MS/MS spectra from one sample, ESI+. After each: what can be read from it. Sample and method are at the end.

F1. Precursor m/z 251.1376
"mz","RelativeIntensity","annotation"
"234.1162","3",""
"164.0408","12",""
"163.0378","100","C9H7O3+ caffeoyl acylium"
"145.0276","22",""
"137.0621","4",""
"135.0441","16","C8H7O2+"
Annotation?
Likely Caffeoyl putrescin, NCCCCNC(=O)C=Cc1ccc(O)c(O)c1 (C13H18N2O3, [M+H]+). Likely class: Cinnamic acids and derivatives. RT 33 s.
Structure candidates for C13H18N2O3 [M+H]+, most likely first: Caffeoyl putrescin, NCCCCNC(=O)C=Cc1ccc(O)c(O)c1, p=0.87; other, p=0.13

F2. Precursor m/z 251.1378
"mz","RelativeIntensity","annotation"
"234.1107","5","C13H16NO3+ (NH3 lost)"
"164.0407","15",""
"163.0382","100","C9H7O3+ caffeoyl acylium"
"145.0275","24",""
"136.0500","4",""
"135.0441","11","C8H7O2+"
"117.0337","4","C8H5O+"
Identity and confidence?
Likely Caffeoyl putrescin, NCCCCNC(=O)C=Cc1ccc(O)c(O)c1 (C13H18N2O3, [M+H]+). Likely class: Cinnamic acids and derivatives. RT 36 s.
Structure candidates for C13H18N2O3 [M+H]+, most likely first: Caffeoyl putrescin, NCCCCNC(=O)C=Cc1ccc(O)c(O)c1, p=0.88; other, p=0.12

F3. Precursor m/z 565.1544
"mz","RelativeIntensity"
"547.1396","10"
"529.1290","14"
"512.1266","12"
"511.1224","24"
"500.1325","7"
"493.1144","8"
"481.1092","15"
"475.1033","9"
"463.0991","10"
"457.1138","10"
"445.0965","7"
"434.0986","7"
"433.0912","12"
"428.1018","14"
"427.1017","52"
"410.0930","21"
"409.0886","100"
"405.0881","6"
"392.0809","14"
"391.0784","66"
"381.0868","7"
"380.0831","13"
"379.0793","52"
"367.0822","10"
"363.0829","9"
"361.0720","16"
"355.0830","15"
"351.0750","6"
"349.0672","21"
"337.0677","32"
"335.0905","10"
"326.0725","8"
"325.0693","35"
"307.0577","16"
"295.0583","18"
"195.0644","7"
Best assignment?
Ion formula C26H29O14+; adduct and structure open. A better scan would help confirm this. Some main peaks are unassigned, so the spectrum may be mixed. RT 151 s.

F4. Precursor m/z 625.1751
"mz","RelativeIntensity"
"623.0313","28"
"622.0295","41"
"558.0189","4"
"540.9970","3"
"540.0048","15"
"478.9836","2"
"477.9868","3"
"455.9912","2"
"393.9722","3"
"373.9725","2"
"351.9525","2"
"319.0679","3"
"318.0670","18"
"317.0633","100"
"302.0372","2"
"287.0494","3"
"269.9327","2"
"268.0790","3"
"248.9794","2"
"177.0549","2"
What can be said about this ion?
Ion formula C28H33O16+; adduct and structure open. RT 184 s.

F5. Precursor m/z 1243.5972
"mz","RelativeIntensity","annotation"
"758.4246","2",""
"596.3851","5",""
"595.3811","8",""
"452.2717","6",""
"451.2626","14","C32H35O2+"
"434.3350","6",""
"433.3297","22","C27H45O4+"
"416.3174","3",""
"415.3182","8","C27H43O3+"
"325.1121","10","C12H21O10+"
"309.1166","3",""
"303.0498","4","C15H11O7+"
"301.2497","2",""
"291.2180","3",""
"290.2178","22",""
"290.0953","3",""
"289.2147","100","C19H29O2+"
"289.0928","4",""
"287.0536","5","C15H11O6+"
"272.2057","5",""
"271.2053","24","C19H27O+"
"254.1980","3",""
"253.1929","8","C19H25+"
"229.0689","2",""
"167.1042","7",""
"163.0594","24","C6H11O5+"
"162.1365","3",""
"161.1332","6","C12H17+"
"147.0664","2",""
"146.0526","2",""
"145.0495","26","C6H9O4+"
"133.1002","2",""
"127.0395","9","C6H7O3+"
"115.0751","11","C6H11O2+"
"107.0890","2",""
"97.0302","3",""
Identity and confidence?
[M+H]+ of C57H94O29; a weak lead is CC1CCC2(OC1)OC1CC3C4CCC5CC(OC6OC(CO)C(O)C(OC7OC(CO)C(OC8OC(CO)C(O)C(OC9OC(CO)C(O)C(O)C9O)C8OC8OC(CO)C(O)C(O)C8O)C(O)C7O)C6O)C(O)CC5(C)C4CCC3(C)C1C2C or something close to it. Likely class: Steroids and steroid derivatives. RT 190 s.

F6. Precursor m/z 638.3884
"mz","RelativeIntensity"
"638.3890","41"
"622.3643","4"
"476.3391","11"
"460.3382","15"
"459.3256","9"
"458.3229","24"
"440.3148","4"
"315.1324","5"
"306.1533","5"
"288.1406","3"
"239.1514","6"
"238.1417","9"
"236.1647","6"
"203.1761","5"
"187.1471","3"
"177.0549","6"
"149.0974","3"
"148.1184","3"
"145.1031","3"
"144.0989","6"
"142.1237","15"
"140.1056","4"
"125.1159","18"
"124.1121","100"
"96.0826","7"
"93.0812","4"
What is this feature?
Losses from the precursor: C6H10O5 to 476.3391, C6H12O6 to 458.3229. Small ions: 142.1237 C8H16NO+, 124.1121 C8H14N+. RT 193 s.

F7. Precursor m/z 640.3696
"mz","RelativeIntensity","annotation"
"640.3719","36","precursor"
"638.3917","6",""
"623.3608","7",""
"307.1566","13",""
"306.1545","100","C13H24NO7+"
"305.1349","6","C24H17+"
"304.1370","28","C13H22NO7+"
"289.1502","5",""
"288.1468","10",""
"268.0822","14","C12H14NO6+"
"246.1349","6","C11H20NO5+"
"187.1436","8",""
"177.0536","6","C10H9O3+"
"159.1174","8","C12H15+"
"147.1185","6",""
"145.1008","14","C11H13+"
"144.1019","48","C7H14NO2+"
"143.0839","5",""
"135.1141","6",""
"133.1026","11",""
"124.1114","13","C8H14N+"
"119.0861","11","C9H11+"
"109.1026","6",""
"107.0871","13",""
"105.0727","12",""
What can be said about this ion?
Best ion formula, uncertain: C33H54NO11+. RT 197 s.
Structure candidates for C33H53NO11 [M+H]+, most likely first: CC(O)(CC(=O)OCC1=CC(O)C2(C)CCC(C(C)(C)O)C2CC2OC2(C)C(=O)CC1)CC(=O)OC(CC(=O)[O-])C[N+](C)(C)C (in silico), p=0.17; other, p=0.83

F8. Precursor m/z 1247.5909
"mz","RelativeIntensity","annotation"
"325.1125","28","C12H21O10+"
"310.1167","13",""
"309.1161","76","C12H21O9+"
"293.1214","42","C12H21O8+"
"289.0862","7","C19H13O3+"
"275.1114","19","C12H19O7+"
"274.0970","7",""
"273.0944","45",""
"271.2385","13",""
"257.1008","16","C12H17O6+"
"256.0902","6",""
"255.0836","25",""
"239.0917","23","C12H15O5+"
"231.0866","6","C10H15O6+"
"215.1754","11",""
"213.0768","9","C10H13O5+"
"201.0739","6",""
"177.1594","6",""
"175.1452","6",""
"171.0632","9",""
"165.0717","8",""
"164.0622","8",""
"163.1477","6","C12H19+"
"163.0590","100","C6H11O5+"
"153.0521","11",""
"148.0683","9",""
"147.1147","7",""
"147.0650","91","C6H11O4+"
"145.0489","65","C6H9O4+"
"130.0589","10",""
"129.0543","71","C6H9O3+"
"127.0382","27","C6H7O3+"
"119.0826","6",""
"111.0444","22","C6H7O2+"
"109.0293","12","C6H5O2+"
"97.0296","7","C5H5O2+"
Annotation?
[M+H]+ of C56H94O30; a weak lead is C=CC(C)(CCC=C(C)CCC=C(C)CCC=C(C)COC1OC(COC2OC(C)C(O)C(O)C2O)C(OC2OC(C)C(OC3OC(CO)C(O)C(O)C3O)C(O)C2O)C(O)C1O)OC1OC(CO)C(O)C(O)C1OC1OC(CO)C(O)C(O)C1O or something close to it. Likely class: Prenol lipids. RT 216 s.
Structure candidates for C56H94O30 [M+H]+, most likely first: C=CC(C)(CCC=C(C)CCC=C(C)CCC=C(C)COC1OC(COC2OC(C)C(O)C(O)C2O)C(O)C(OC2OC(C)C(O)C(O)C2O)C1OC1OC(CO)C(O)C(O)C1O)OC1OC(CO)C(O)C(O)C1OC1OC(CO)C(O)C(O)C1O, p=0.30; C=CC(C)(CCC=C(C)CCC=C(C)CCC=C(C)COC1OC(COC2OC(C)C(O)C(O)C2O)C(OC2OC(C)C(OC3OC(CO)C(O)C(O)C3O)C(O)C2O)C(O)C1O)OC1OC(CO)C(O)C(O)C1OC1OC(CO)C(O)C(O)C1O, p=0.23; C=CC(C)(CCC=C(C)CCC=C(C)CCC=C(C)COC1OC(COC2OC(C)C(O)C(O)C2O)C(OC2OC(C)C(O)C(O)C2O)C(O)C1O)OC1OC(CO)C(OC2OC(CO)C(O)C(O)C2O)C(O)C1OC1OC(CO)C(O)C(O)C1O, p=0.06; other, p=0.41

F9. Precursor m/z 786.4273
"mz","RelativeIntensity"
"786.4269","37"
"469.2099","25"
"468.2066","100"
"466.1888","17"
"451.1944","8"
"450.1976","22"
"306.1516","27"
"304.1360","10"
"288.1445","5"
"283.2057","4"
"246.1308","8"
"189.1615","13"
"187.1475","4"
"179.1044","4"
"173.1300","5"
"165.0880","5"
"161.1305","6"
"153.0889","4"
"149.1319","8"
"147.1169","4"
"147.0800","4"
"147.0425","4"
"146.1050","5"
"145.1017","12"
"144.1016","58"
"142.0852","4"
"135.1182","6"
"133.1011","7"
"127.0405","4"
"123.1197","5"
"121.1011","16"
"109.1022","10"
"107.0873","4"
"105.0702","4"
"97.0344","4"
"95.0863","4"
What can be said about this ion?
Small ions: 145.1017 C11H13+, 133.1011 C10H13+, 121.1011 C9H13+, 109.1022 C8H13+. RT 216 s.

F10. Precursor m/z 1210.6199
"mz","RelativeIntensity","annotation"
"1210.6244","12","precursor"
"1064.5699","2",""
"781.3979","2",""
"614.2604","5",""
"596.2573","3",""
"470.2103","4",""
"469.2089","19",""
"468.2055","100","C19H34NO12+"
"467.1907","3",""
"466.1855","18","C26H28NO7+"
"452.2011","2",""
"451.2002","11",""
"450.1950","22","C19H32NO11+"
"307.1549","3",""
"306.1511","12","C20H20NO2+"
"288.1423","2",""
"246.1309","3",""
"244.1120","2",""
"215.1784","4",""
"177.1624","2",""
"177.0552","3",""
"161.1314","2",""
"159.1144","3",""
"149.1321","3",""
"147.1159","4","C11H15+"
"147.0653","6","C6H11O4+"
"145.1002","3",""
"145.0499","2",""
"144.1010","25","C7H14NO2+"
"133.1007","2",""
"129.0544","12","C6H9O3+"
"121.1003","2",""
"111.0431","3",""
"109.1015","4",""
"107.0865","8","C8H11+"
"105.0695","3",""
What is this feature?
Best ion formula, uncertain: C57H96NO26+. RT 222 s.

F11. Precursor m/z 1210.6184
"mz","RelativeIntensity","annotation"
"1210.6266","11","precursor"
"1165.5078","6",""
"799.4083","11","C40H63O16+"
"785.4279","7","C40H65O15+"
"784.4161","9",""
"783.4056","34","C36H63O18+"
"782.3966","18",""
"781.3981","44","C40H61O15+"
"636.3361","6",""
"470.2110","6",""
"469.2059","16","C23H33O10+"
"468.2062","100","C19H34NO12+"
"466.1905","10","C19H32NO12+"
"452.1087","7",""
"451.1994","7",""
"451.1043","20",""
"450.1936","35",""
"449.0800","11",""
"407.1116","16","C23H19O7+"
"405.1029","17","C16H21O12+"
"389.0991","6",""
"363.0833","6",""
"306.1515","18",""
"304.1336","7","C20H18NO2+"
"288.1445","9","C13H22NO6+"
"175.1485","6","C13H19+"
"161.1345","7",""
"147.1167","8","C11H15+"
"147.0638","11","C6H11O4+"
"145.1016","7",""
"145.0470","6",""
"144.1011","33",""
"135.1156","6","C10H15+"
"129.0537","10","C6H9O3+"
"127.0391","6","C6H7O3+"
"121.1026","6",""
What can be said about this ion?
Best ion formula, uncertain: C57H96NO26+. RT 224 s.

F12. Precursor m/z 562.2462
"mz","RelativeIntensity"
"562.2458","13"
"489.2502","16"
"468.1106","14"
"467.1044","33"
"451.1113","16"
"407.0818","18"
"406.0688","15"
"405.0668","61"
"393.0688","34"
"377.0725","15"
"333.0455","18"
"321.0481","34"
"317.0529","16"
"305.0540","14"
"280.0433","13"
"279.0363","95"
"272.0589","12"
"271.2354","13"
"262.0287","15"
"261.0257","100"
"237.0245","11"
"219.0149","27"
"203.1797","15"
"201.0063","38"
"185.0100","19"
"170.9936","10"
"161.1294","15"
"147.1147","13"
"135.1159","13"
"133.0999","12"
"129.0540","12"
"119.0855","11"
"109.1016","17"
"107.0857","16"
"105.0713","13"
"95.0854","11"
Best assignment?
Small ions: 119.0855 C9H11+, 109.1016 C8H13+, 107.0857 C8H11+, 95.0854 C7H11+. RT 229 s.

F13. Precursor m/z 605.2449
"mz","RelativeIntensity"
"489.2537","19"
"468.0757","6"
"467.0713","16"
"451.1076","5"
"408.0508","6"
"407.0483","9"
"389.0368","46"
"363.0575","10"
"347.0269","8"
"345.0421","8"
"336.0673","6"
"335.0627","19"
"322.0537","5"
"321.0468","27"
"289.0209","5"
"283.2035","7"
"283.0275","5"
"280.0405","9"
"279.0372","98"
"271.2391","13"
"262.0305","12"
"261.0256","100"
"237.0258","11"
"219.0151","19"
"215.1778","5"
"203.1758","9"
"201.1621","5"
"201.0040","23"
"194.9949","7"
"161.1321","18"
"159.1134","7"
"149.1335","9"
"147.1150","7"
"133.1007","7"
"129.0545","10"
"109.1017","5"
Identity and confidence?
Small ions: 161.1321 C12H17+, 149.1335 C11H17+, 109.1017 C8H13+. RT 233 s.

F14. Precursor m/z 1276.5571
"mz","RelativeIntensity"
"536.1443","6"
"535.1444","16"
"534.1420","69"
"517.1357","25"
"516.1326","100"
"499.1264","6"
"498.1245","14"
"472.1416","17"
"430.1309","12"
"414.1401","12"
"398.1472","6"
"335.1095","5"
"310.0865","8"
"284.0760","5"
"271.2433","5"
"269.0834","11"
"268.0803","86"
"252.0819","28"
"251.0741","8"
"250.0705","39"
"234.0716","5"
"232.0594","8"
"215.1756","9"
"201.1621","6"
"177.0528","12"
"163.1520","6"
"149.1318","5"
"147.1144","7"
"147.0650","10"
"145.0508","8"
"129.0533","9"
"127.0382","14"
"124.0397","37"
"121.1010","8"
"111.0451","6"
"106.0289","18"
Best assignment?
Small ions: 121.1010 C9H13+, 111.0451 C6H7O2+. RT 244 s.

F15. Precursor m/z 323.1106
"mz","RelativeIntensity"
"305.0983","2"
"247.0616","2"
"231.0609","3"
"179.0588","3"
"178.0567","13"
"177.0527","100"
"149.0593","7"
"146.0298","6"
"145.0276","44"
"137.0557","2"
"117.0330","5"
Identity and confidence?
Ion formula C16H19O7+; adduct and structure open. A better scan would help confirm this. Some main peaks are unassigned, so the spectrum may be mixed. RT 250 s.

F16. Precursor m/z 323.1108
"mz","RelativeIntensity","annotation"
"178.0548","17",""
"177.0536","100","C10H9O3+"
"149.0572","10",""
"145.0283","52","C9H5O2+"
"137.0597","4","C8H9O2+"
Best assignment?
Likely formula C16H20O8 ([M+H-H2O]+, ion C16H19O7+). A better scan would help confirm this. RT 252 s.
Structure candidates for C16H20O8 [M+H-H2O]+, most likely first: COc1cc(C=CC(=O)OC2C(C)OC(O)C(O)C2O)ccc1O, p=0.33; COc1cc(C=CC(=O)OC2C(O)C(C)OC(O)C2O)ccc1O, p=0.05; COc1cc(C=CC(=O)OC2C(O)OC(C)C(O)C2O)ccc1O, p=0.05; other, p=0.57

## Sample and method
Organism: Capsicum annuum
Acquired on: maXis
Preparation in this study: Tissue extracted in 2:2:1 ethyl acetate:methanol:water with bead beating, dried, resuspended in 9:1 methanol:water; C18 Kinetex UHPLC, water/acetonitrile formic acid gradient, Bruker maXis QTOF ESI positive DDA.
Material: fruit
Method: maXis QTOF, C18, positive mode
Data set: 3D Nightshade MaXis
Tags: Plant, Metabolomics, Untargeted Metabolomics, Nightshade
Repository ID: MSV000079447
